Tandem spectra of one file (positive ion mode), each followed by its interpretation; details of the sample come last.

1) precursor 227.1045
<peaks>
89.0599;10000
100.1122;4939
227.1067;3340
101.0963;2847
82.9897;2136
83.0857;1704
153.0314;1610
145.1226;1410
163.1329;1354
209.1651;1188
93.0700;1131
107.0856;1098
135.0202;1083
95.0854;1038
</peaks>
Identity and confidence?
By mass alone: 163.1329 C8H19O3+, 145.1226 C8H17O2+, 107.0856 C8H11+, 101.0963 C6H13O+, 100.1122 C6H14N+, 95.0854 C7H11+, 93.0700 C7H9+, 89.0599 C4H9O2+, 83.0857 C6H11+. RT 621 s.

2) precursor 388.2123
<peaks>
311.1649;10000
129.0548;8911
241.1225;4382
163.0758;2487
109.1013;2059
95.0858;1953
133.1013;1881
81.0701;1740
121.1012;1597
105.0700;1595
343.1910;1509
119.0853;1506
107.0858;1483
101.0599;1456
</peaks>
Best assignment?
Ion C22H30NO5+, likely [M+NH4]+ of C22H26O5; structure open. Estimated probability 0.82. RT 622 s.
Fragment ions: 343.1910 C21H27O4+ loss of CH3NO | 311.1649 C20H23O3+ loss of C2H7NO2 | 241.1225 C16H17O2+ loss of C6H13NO3 | 163.0758 C10H11O2+ | 133.1013 C10H13+ | 129.0548 C6H9O3+ | 121.1012 C9H13+ | 119.0853 C9H11+ | 109.1013 C8H13+ | 107.0858 C8H11+ | 105.0700 C8H9+ | 101.0599 C5H9O2+ | 95.0858 C7H11+ | 81.0701 C6H9+

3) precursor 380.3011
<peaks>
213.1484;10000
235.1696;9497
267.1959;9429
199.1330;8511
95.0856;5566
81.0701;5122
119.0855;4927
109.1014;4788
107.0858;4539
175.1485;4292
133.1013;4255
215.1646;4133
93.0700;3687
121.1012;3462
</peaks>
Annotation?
Tentative formulas, best first: C19H42NO6+, score 0.27. By mass alone: 133.1013 C10H13+, 121.1012 C9H13+, 119.0855 C9H11+, 109.1014 C8H13+, 107.0858 C8H11+, 95.0856 C7H11+, 93.0700 C7H9+, 81.0701 C6H9+. RT 623 s.

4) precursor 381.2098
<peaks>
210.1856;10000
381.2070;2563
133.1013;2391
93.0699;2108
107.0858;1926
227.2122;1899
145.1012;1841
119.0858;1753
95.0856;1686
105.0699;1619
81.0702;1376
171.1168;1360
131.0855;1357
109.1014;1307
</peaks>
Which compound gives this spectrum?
By mass alone: 171.1168 C13H15+, 145.1012 C11H13+, 133.1013 C10H13+, 131.0855 C10H11+, 119.0858 C9H11+, 109.1014 C8H13+, 107.0858 C8H11+, 105.0699 C8H9+, 95.0856 C7H11+, 93.0699 C7H9+, 81.0702 C6H9+. RT 624 s.

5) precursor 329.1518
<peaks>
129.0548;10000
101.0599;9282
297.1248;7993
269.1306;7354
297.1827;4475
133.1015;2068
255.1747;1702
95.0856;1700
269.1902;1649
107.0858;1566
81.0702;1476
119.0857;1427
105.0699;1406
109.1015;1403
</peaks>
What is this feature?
Tentative formulas, best first: C16H26O5P+, score 0.34. Neutral losses: CH4O to 297.1248, C2H4O2 to 269.1306. By mass alone: 133.1015 C10H13+, 129.0548 C6H9O3+, 119.0857 C9H11+, 109.1015 C8H13+, 107.0858 C8H11+, 105.0699 C8H9+, 101.0599 C5H9O2+, 95.0856 C7H11+, 81.0702 C6H9+. RT 627 s.

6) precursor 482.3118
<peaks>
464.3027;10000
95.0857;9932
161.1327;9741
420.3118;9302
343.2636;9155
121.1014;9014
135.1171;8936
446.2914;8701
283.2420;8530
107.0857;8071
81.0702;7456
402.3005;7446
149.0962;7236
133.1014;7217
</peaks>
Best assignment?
Ion formula C26H44NO7+; adduct and structure open. Estimated probability 0.93. RT 627 s.
Fragment ions: 446.2914 C26H40NO5+ loss of 2 H2O | 420.3118 C25H42NO4+ loss of CH2O3 | 402.3005 C25H40NO3+ loss of CH4O4 | 343.2636 C23H35O2+ loss of C3H9NO5 | 283.2420 C21H31+ loss of C5H13NO7 | 161.1327 C12H17+ | 149.0962 C10H13O+ | 135.1171 C10H15+ | 133.1014 C10H13+ | 121.1014 C9H13+ | 107.0857 C8H11+ | 95.0857 C7H11+ | 81.0702 C6H9+

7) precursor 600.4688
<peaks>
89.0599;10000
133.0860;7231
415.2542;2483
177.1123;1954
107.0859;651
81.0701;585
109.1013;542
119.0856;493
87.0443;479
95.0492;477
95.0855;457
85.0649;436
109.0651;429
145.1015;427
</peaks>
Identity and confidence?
[M+NH4]+ of C30H62O10; probably Polidocanol, CCCCCCCCCCCCOCCOCCOCCOCCOCCOCCOCCOCCOCCO or a near isomer. Estimated probability 0.81. RT 627 s.
Fragment ions: 415.2542 C18H39O10+ loss of C12H27N | 177.1123 C8H17O4+ | 145.1015 C11H13+ | 133.0860 C6H13O3+ | 119.0856 C9H11+ | 109.1013 C8H13+ | 109.0651 C7H9O+ | 107.0859 C8H11+ | 95.0855 C7H11+ | 95.0492 C6H7O+ | 89.0599 C4H9O2+ | 87.0443 C4H7O2+ | 85.0649 C5H9O+ | 81.0701 C6H9+
Structure candidates for C30H62O10 [M+NH4]+, most likely first: Polidocanol, CCCCCCCCCCCCOCCOCCOCCOCCOCCOCCOCCOCCOCCO, p=0.81 | something else, p=0.19

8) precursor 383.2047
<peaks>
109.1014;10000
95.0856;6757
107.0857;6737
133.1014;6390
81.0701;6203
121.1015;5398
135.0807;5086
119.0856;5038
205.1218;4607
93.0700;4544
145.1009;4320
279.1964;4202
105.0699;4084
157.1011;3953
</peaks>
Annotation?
Tentative formulas, best first: C18H32NaO7+, score 0.22. By mass alone: 157.1011 C12H13+, 135.0807 C9H11O+, 133.1014 C10H13+, 121.1015 C9H13+, 119.0856 C9H11+, 109.1014 C8H13+, 107.0857 C8H11+, 105.0699 C8H9+, 95.0856 C7H11+, 93.0700 C7H9+, 81.0701 C6H9+. RT 628 s.

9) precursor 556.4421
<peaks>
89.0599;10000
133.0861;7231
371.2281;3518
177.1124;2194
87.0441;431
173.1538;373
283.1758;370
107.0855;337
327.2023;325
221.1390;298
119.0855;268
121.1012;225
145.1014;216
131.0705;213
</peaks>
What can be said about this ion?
[M+NH4]+ of C28H58O9; probably Octaethylene glycol monododecyl ether, CCCCCCCCCCCCOCCOCCOCCOCCOCCOCCOCCOCCO or a near isomer. Estimated probability 0.73. RT 628 s.
Fragment ions: 371.2281 C16H35O9+ loss of C12H27N | 177.1124 C8H17O4+ | 133.0861 C6H13O3+ | 89.0599 C4H9O2+ | 87.0441 C4H7O2+
Structure candidates for C28H58O9 [M+NH4]+, most likely first: Octaethylene glycol monododecyl ether, CCCCCCCCCCCCOCCOCCOCCOCCOCCOCCOCCOCCO, p=0.73 | something else, p=0.27

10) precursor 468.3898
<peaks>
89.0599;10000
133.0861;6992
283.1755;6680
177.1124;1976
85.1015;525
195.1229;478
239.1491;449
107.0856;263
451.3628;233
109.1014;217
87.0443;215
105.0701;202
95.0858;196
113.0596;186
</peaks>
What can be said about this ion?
Ion C24H54NO7+, likely [M+NH4]+ of C24H50O7; structure open. Estimated probability 0.84. RT 629 s.
Fragment ions: 283.1755 C12H27O7+ loss of C12H27N | 239.1491 C10H23O6+ | 195.1229 C8H19O5+ | 85.1015 C6H13+
Structure candidates for C24H50O7 [M+NH4]+, most likely first: Hexaethylene glycol monododecyl ether, CCCCCCCCCCCCOCCOCCOCCOCCOCCOCCO, p=0.21 | CCCCCCCCCCC(C)OCCOCCOCCOCCOCCOCCO (in silico), p=0.05 | something else, p=0.74

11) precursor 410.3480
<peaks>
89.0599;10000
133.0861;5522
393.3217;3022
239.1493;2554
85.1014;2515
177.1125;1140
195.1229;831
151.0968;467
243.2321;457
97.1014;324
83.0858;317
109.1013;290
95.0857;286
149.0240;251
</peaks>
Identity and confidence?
[M+NH4]+ of C21H44O6; a weak lead is 2-[2-[2-[2-(2-undecoxyethoxy)ethoxy]ethoxy]ethoxy]ethanol, CCCCCCCCCCCOCCOCCOCCOCCOCCO or something close to it. Class: Organooxygen compounds. Estimated probability 0.65. RT 631 s.
Fragment ions: 393.3217 C21H45O6+ loss of NH3 | 239.1493 C10H23O6+ loss of C11H25N | 195.1229 C8H19O5+ | 151.0968 C6H15O4+ | 85.1014 C6H13+
Structure candidates for C21H44O6 [M+NH4]+, most likely first: 2-[2-[2-[2-(2-undecoxyethoxy)ethoxy]ethoxy]ethoxy]ethanol, CCCCCCCCCCCOCCOCCOCCOCCOCCO, p=0.65 | CC(C)CCCCCCCCOCCOCCOCCOCCOCCO, p=0.05 | something else, p=0.30

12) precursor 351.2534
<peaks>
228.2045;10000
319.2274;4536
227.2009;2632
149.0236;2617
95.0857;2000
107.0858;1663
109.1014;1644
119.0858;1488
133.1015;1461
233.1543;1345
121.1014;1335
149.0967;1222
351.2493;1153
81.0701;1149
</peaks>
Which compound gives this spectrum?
Ion C21H35O4+, likely [M+H]+ of C21H34O4; structure open. Estimated probability 0.86. RT 631 s.
Fragment ions: 351.2493 C21H35O4+ precursor | 319.2274 C20H31O3+ loss of CH4O | 233.1543 C15H21O2+ loss of C6H14O2 | 227.2009 C14H27O2+ loss of C7H8O2 | 149.0967 C10H13O+ | 149.0236 C8H5O3+ | 133.1015 C10H13+ | 121.1014 C9H13+ | 119.0858 C9H11+ | 109.1014 C8H13+ | 107.0858 C8H11+ | 95.0857 C7H11+ | 81.0701 C6H9+

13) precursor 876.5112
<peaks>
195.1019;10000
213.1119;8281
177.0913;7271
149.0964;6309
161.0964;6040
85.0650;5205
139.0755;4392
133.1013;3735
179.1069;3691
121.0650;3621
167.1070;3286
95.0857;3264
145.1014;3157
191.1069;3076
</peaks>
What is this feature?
[M+NH4]+ of C47H70O14; a weak lead is CC1=CC(C)CC2(C)CCC(O2)C23CCC(C)(CC(O2)C2OC(C)(CC2=O)C2OC4(CCCC(O4)C(C)C(=O)OC4CC(C5(O)OCCC(C)C5O)OC4C=C1)CCC2O)O3 or something close to it. Estimated probability 0.51. RT 632 s.
Fragment ions: 213.1119 C11H17O4+ | 195.1019 C11H15O3+ | 191.1069 C12H15O2+ | 179.1069 C11H15O2+ | 177.0913 C11H13O2+ | 167.1070 C10H15O2+ | 161.0964 C11H13O+ | 149.0964 C10H13O+ | 145.1014 C11H13+ | 139.0755 C8H11O2+ | 133.1013 C10H13+ | 121.0650 C8H9O+ | 95.0857 C7H11+ | 85.0650 C5H9O+

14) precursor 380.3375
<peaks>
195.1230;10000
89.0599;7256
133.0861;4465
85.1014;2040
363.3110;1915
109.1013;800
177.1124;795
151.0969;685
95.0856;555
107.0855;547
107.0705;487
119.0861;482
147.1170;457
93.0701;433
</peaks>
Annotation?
[M+NH4]+ of C20H42O5; probably 3,6,9,12-Tetraoxatetracosan-1-ol, CCCCCCCCCCCCOCCOCCOCCOCCO or a near isomer. Class: Organooxygen compounds. Estimated probability 0.87. RT 633 s.
Fragment ions: 363.3110 C20H43O5+ loss of NH3 | 195.1230 C8H19O5+ loss of C12H27N | 151.0969 C6H15O4+ | 147.1170 C11H15+ | 119.0861 C9H11+ | 109.1013 C8H13+ | 107.0855 C8H11+ | 107.0705 C4H11O3+ | 95.0856 C7H11+ | 93.0701 C7H9+ | 85.1014 C6H13+
Structure candidates for C20H42O5 [M+NH4]+, most likely first: 3,6,9,12-Tetraoxatetracosan-1-ol, CCCCCCCCCCCCOCCOCCOCCOCCO, p=0.40 | 2-[2-[2-[2-(3-methylundecoxy)ethoxy]ethoxy]ethoxy]ethanol, CCCCCCCCC(C)CCOCCOCCOCCOCCO, p=0.06 | something else, p=0.54

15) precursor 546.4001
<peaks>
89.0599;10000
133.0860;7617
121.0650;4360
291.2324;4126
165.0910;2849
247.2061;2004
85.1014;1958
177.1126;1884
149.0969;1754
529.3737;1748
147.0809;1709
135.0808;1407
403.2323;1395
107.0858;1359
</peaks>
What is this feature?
[M+NH4]+ of C29H52O8; a weak lead is CCCCCCCCCc1ccc(OCCOCCOCCOCCOCCOCCOCCO)cc1 or something close to it. Estimated probability 0.52. RT 634 s.
Fragment ions: 529.3737 C29H53O8+ loss of NH3 | 403.2323 C20H35O8+ loss of C9H21N | 291.2324 C19H31O2+ | 247.2061 C17H27O+ | 165.0910 C10H13O2+ | 149.0969 C10H13O+ | 147.0809 C10H11O+ | 135.0808 C9H11O+ | 121.0650 C8H9O+ | 107.0858 C8H11+ | 85.1014 C6H13+
Structure candidates for C29H52O8 [M+NH4]+, most likely first: CCCCCCCCCc1ccc(OCCOCCOCCOCCOCCOCCOCCO)cc1, p=0.23 | CCCCCCC(C)(C)c1ccc(OCCOCCOCCOCCOCCOCCOCCO)cc1, p=0.11 | CCCCCCCCCc1ccccc1OCCOCCOCCOCCOCCOCCOCCO, p=0.05 | CCC(C)CCC(CC)c1ccc(OCCOCCOCCOCCOCCOCCOCCO)cc1, p=0.04 | something else, p=0.57

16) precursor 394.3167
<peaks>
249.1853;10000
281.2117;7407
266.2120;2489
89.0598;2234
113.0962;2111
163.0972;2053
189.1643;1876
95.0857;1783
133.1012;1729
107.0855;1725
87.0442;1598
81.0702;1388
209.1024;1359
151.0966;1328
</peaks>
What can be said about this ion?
Tentative formulas, best first: C20H44NO6+, score 0.42. By mass alone: 151.0966 C6H15O4+, 133.1012 C10H13+, 113.0962 C7H13O+, 107.0855 C8H11+, 95.0857 C7H11+, 89.0598 C4H9O2+, 87.0442 C4H7O2+, 81.0702 C6H9+. RT 638 s.

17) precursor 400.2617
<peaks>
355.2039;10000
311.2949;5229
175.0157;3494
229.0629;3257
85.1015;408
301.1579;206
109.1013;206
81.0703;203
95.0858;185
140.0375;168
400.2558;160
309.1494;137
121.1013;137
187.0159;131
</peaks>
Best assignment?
Tentative formulas, best first: C21H39NO4P+, score 0.72. Assuming C21H39NO4P+: peaks explained: 355.2039 C19H32O4P+, 229.0629 C10H14O4P+, 175.0157 C6H8O4P+, 85.1015 C6H13+. Neutral losses: C2H7N to 355.2039. RT 639 s.

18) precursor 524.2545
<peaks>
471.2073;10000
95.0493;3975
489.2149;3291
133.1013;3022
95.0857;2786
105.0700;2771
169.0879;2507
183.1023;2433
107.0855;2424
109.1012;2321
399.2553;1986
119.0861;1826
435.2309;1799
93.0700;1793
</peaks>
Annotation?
By mass alone: 133.1013 C10H13+, 119.0861 C9H11+, 109.1012 C8H13+, 107.0855 C8H11+, 105.0700 C8H9+, 95.0857 C7H11+, 95.0493 C6H7O+, 93.0700 C7H9+. RT 639 s.

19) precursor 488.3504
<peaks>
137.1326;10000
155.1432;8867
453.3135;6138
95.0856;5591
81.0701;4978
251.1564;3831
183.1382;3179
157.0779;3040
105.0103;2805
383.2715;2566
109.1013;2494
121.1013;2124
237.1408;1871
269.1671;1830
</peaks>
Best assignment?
Tentative formulas, best first: C26H51NO5P+, score 0.74. Assuming C26H51NO5P+: fragment formulas: 453.3135 C26H46O4P+, 383.2715 C22H40O3P+, 183.1382 C11H19O2+, 155.1432 C10H19O+, 137.1326 C10H17+, 121.1013 C9H13+, 109.1013 C8H13+, 95.0856 C7H11+, 81.0701 C6H9+. Neutral losses: H2O + NH3 to 453.3135. RT 640 s.

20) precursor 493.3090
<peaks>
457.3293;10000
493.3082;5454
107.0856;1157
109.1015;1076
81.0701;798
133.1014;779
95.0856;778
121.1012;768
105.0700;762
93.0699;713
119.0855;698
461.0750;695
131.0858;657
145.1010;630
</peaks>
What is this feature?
By mass alone: 145.1010 C11H13+, 133.1014 C10H13+, 131.0858 C10H11+, 121.1012 C9H13+, 119.0855 C9H11+, 109.1015 C8H13+, 107.0856 C8H11+, 105.0700 C8H9+, 95.0856 C7H11+, 93.0699 C7H9+, 81.0701 C6H9+. RT 640 s.

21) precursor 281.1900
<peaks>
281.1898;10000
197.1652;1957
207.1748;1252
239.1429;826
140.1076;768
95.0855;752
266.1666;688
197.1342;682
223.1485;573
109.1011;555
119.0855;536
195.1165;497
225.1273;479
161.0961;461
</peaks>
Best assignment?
Ion formula probably C20H25O+. Estimated probability 0.66. RT 641 s.
Fragment ions: 281.1898 C20H25O+ precursor | 266.1666 C19H22O+• | 239.1429 C17H19O+ loss of C3H6 | 225.1273 C16H17O+ loss of C4H8 | 223.1485 C17H19+ loss of C3H6O | 195.1165 C15H15+ loss of C5H10O | 161.0961 C11H13O+ loss of C9H12 | 119.0855 C9H11+ loss of C11H14O | 109.1011 C8H13+ loss of C12H12O | 95.0855 C7H11+ loss of C13H14O

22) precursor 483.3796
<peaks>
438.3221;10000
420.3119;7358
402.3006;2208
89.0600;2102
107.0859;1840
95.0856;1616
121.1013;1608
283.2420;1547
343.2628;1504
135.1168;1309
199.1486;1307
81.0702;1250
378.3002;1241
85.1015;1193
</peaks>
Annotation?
Neutral losses: C2H7N to 438.3221. By mass alone: 135.1168 C10H15+, 121.1013 C9H13+, 107.0859 C8H11+, 95.0856 C7H11+, 89.0600 C4H9O2+, 85.1015 C6H13+, 81.0702 C6H9+. RT 641 s.

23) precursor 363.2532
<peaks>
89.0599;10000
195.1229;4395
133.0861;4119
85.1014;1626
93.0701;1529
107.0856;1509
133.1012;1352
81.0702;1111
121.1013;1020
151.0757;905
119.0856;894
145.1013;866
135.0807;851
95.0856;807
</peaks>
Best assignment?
Ion C22H35O4+, likely [M+H]+ of C22H34O4; structure open. Estimated probability 0.88. RT 643 s.
Fragment ions: 151.0757 C9H11O2+ | 145.1013 C11H13+ | 135.0807 C9H11O+ | 133.1012 C10H13+ | 121.1013 C9H13+ | 119.0856 C9H11+ | 107.0856 C8H11+ | 95.0856 C7H11+ | 93.0701 C7H9+ | 85.1014 C6H13+ | 81.0702 C6H9+

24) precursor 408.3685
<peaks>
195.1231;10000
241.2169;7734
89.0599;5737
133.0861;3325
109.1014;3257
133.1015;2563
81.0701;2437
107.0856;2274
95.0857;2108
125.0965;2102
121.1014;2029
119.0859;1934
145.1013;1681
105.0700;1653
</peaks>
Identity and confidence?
Ion formula probably C22H50NO5+. This spectrum alone may not be enough to confirm it. Estimated probability 0.63. RT 643 s.
Fragment ions: 195.1231 C8H19O5+ | 145.1013 C11H13+ | 133.1015 C10H13+ | 125.0965 C8H13O+ | 121.1014 C9H13+ | 119.0859 C9H11+ | 109.1014 C8H13+ | 107.0856 C8H11+ | 105.0700 C8H9+ | 95.0857 C7H11+ | 81.0701 C6H9+
Structure candidates for C22H46O5 [M+NH4]+, most likely first: 2-[2-[2-(2-tetradecoxyethoxy)ethoxy]ethoxy]ethanol, CCCCCCCCCCCCCCOCCOCCOCCOCCO, p=0.18 | something else, p=0.82

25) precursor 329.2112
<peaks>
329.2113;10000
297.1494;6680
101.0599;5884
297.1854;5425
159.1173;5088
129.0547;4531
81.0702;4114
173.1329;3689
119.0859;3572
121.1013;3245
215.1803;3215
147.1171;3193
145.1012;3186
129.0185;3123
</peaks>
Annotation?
Ion formula C21H29O3+; adduct and structure open. Estimated probability 1.00. RT 643 s.
Fragment ions: 329.2113 C21H29O3+ precursor | 297.1854 C20H25O2+ loss of CH4O | 215.1803 C16H23+ loss of C5H6O3 | 173.1329 C13H17+ loss of C8H12O3 | 159.1173 C12H15+ loss of C9H14O3 | 147.1171 C11H15+ loss of C10H14O3 | 145.1012 C11H13+ loss of C10H16O3 | 129.0547 C6H9O3+ | 121.1013 C9H13+ | 119.0859 C9H11+ | 101.0599 C5H9O2+ | 81.0702 C6H9+

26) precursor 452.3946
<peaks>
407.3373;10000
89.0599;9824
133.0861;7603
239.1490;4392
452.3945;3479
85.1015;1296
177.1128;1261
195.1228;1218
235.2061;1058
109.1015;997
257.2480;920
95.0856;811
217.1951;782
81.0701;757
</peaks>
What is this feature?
[M+NH4]+ of C24H50O6; a weak lead is CCCCCCCCCCCCCCOCCOCCOCCOCCOCCO or something close to it. Class: Organooxygen compounds. Estimated probability 0.51. RT 646 s.
Fragment ions: 452.3945 C24H54NO6+ precursor | 407.3373 C22H47O6+ loss of C2H7N | 239.1490 C10H23O6+ | 235.2061 C16H27O+ | 217.1951 C16H25+ | 195.1228 C8H19O5+ | 109.1015 C8H13+ | 95.0856 C7H11+ | 85.1015 C6H13+ | 81.0701 C6H9+
Structure candidates for C24H50O6 [M+NH4]+, most likely first: CCCCCCCCCCCCCCOCCOCCOCCOCCOCCO, p=0.27 | something else, p=0.73

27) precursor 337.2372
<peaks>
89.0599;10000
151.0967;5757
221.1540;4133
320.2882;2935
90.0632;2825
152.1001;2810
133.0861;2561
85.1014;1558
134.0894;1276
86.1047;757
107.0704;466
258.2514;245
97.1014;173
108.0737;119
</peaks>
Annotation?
Ion C20H33O4+, likely [M+H]+ of C20H32O4; structure open. Estimated probability 0.84. RT 647 s.
Fragment ions: 221.1540 C14H21O2+ loss of C6H12O2 | 151.0967 C6H15O4+ loss of C14H18 | 107.0704 C4H11O3+ | 85.1014 C6H13+

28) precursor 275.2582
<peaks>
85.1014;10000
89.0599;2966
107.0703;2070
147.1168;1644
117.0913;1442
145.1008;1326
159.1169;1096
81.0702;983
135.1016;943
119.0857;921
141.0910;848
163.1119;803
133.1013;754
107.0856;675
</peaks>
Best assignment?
[M+H]+ of C16H34O3; a weak lead is 2-(2-dodecoxyethoxy)ethanol, CCCCCCCCCCCCOCCOCCO or something close to it. Estimated probability 0.57. RT 649 s.
Fragment ions: 135.1016 C6H15O3+ loss of C10H20 | 117.0913 C6H13O2+ loss of C10H22O | 107.0856 C8H11+ loss of C8H24O3 | 107.0703 C4H11O3+ loss of C12H24 | 85.1014 C6H13+ loss of C10H22O3 | 81.0702 C6H9+ loss of C10H26O3
Structure candidates for C16H34O3 [M+H]+, most likely first: 2-(2-dodecoxyethoxy)ethanol, CCCCCCCCCCCCOCCOCCO, p=0.57 | something else, p=0.43

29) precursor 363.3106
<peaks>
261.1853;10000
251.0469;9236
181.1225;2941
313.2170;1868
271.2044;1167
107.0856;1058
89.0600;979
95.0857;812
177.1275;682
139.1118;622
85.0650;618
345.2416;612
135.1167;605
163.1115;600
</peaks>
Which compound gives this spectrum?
Ion formula probably C20H43O5+. RT 650 s.

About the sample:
Source given for the study: Ocean Environmental Samples
MS platform: Q Exactive
Method: Q Exactive
Setting: ocean, CCE P2107 cruise
Study: 220420 CCEP2107JA EnvMetabOrbi
